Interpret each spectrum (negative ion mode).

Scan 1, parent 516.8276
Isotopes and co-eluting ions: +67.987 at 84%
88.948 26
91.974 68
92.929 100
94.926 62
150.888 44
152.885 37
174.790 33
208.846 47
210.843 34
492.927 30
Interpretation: Reads as inorganic or metal-containing ion. It comes off at 76 s. Energy setting: 27.5.

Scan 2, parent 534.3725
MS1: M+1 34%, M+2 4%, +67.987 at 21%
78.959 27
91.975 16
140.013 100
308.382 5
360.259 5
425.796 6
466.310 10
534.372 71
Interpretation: Ranked ion formulas (unconfirmed): C31H53NO4P- (70% of fragment height). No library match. It comes off at 320 s. Energy setting: 27.5.

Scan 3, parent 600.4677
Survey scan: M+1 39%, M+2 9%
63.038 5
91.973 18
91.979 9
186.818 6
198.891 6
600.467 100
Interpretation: Tentative composition C34H66NO5S-. Another ion of the same compound would help confirm this. It comes off at 407 s. Energy setting: 27.5.

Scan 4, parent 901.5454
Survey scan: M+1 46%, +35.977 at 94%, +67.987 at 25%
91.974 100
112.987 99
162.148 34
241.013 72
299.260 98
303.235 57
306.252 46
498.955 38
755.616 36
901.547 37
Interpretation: Tentative composition C47H82O14P-. It comes off at 455 s. Energy setting: 27.5.

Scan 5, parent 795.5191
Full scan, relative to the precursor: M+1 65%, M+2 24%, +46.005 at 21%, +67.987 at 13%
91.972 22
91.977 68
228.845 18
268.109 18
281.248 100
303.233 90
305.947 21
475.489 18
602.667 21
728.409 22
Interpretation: Tentative composition C44H76O10P-. It comes off at 459 s. Energy setting: 27.5.
Peak formulas, by exact mass: 281.248 C18H33O2-; 303.233 C20H31O2-; 475.489 C33H63O-

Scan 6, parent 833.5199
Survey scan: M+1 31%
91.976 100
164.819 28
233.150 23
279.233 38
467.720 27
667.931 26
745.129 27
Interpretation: Tentative composition C43H78O13P-. It comes off at 519 s. Energy setting: 27.5.
Peak formulas, by exact mass: 279.233 C18H31O2-

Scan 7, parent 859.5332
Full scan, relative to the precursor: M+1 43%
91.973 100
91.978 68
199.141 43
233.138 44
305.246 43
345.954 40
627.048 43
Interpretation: The ion is C45H80O13P-. This scan alone may not settle the call. Some main peaks are unassigned, so the spectrum may be mixed. It comes off at 530 s. Energy setting: 27.5.

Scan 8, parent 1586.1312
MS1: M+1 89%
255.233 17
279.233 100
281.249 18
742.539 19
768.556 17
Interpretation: Tentative composition C90H159N2O16P2-. Another ion of the same compound would help confirm this. It comes off at 547 s. Energy setting: 27.5.
Peak formulas, by exact mass: 255.233 C16H31O2-; 279.233 C18H31O2-; 281.249 C18H33O2-

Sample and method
Organism: Mus musculus
Instrument: Thermo Q Exactive Orbitrap
Medium: linoleic acid-enriched diet
Treatment: dimethyl fumarate
Material: blood plasma
Run details: sample source: Plasma; chromatography: Reversed phase; Thermo Acclaim C30 (150 x 2.1mm,3um); diet: LA
Data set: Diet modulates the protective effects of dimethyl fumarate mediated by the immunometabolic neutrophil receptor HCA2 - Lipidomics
